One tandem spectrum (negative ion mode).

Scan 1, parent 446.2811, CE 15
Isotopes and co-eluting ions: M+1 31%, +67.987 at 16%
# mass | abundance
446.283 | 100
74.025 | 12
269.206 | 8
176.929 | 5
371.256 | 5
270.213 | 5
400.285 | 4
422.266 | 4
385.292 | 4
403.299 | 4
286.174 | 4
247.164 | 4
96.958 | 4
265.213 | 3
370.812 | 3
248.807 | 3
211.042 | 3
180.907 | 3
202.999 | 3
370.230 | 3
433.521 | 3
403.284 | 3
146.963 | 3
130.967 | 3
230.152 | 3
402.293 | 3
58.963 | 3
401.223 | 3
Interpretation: Neutral losses: CO2 to 402.293, C2H7N to 401.223. Retention time: 7.5 min.

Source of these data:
Instrument: Waters SYNAPT G2-S
